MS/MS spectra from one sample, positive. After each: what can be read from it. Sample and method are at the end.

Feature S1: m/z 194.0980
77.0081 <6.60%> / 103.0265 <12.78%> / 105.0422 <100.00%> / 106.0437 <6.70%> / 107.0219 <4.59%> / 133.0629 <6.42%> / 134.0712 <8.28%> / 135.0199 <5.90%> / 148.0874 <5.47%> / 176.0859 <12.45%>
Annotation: Mass differences fit H2O to 176.0859. Observed at 1.2 min.

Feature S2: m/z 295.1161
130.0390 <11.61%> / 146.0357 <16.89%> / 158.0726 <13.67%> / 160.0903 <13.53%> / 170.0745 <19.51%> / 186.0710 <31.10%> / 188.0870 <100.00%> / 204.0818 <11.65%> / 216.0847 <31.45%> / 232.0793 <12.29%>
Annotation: Reads as calcium adduct ion (CaC13H23N2OS+). Estimated probability 0.51. Observed at 1.5 min.

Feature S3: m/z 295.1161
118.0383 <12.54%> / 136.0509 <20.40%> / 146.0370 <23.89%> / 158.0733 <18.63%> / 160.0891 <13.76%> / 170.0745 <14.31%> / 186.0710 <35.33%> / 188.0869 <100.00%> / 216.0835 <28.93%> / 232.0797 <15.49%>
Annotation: Reads as calcium adduct ion (CaC13H23N2OS+). Estimated probability 0.51. Observed at 1.6 min.

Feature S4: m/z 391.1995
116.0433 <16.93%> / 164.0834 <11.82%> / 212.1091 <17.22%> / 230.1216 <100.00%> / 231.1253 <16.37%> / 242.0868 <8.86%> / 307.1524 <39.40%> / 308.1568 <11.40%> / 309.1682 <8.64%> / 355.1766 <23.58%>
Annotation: Mass differences fit 2 H2O to 355.1766. Observed at 1.4 min.

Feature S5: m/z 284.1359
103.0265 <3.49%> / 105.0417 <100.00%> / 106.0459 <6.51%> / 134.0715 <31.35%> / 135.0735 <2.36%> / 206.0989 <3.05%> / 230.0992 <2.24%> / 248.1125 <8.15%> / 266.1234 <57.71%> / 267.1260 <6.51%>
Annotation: Unknown. Observed at 0.7 min.

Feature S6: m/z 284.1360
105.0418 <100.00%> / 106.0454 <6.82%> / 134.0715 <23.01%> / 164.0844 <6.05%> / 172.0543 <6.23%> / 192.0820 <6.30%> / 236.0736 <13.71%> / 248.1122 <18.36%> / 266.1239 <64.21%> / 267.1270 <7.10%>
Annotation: Formula candidates: C10H22NO8+ (45% of fragment height). Mass differences fit H2O to 266.1239. Observed at 0.8 min.

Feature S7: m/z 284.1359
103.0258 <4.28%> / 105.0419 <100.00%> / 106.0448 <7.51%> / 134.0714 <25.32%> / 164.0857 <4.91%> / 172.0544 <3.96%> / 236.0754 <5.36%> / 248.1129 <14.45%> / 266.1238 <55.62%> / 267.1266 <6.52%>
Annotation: Formula candidates: C10H22NO8+ (51% of fragment height). Mass differences fit H2O to 266.1238, 2 H2O to 248.1129. Observed at 0.8 min.

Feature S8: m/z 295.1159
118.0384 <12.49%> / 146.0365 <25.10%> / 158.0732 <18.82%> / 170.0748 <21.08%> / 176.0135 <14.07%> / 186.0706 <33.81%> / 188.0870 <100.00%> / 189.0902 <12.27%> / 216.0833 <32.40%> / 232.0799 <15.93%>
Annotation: Reads as calcium adduct ion (CaC13H23N2OS+). Estimated probability 0.51. Observed at 1.5 min.

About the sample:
Source: Lepiota spheniscuspora
Instrument: impact HD
Sample: extract: methanol; material: mushroom fruiting body tissue; setting: wild collected, mushroom festival, rural
Data set: Mount Pisgah Mushrooms 2019 Samples
Tags: Mushrooms, Mount Pisgah
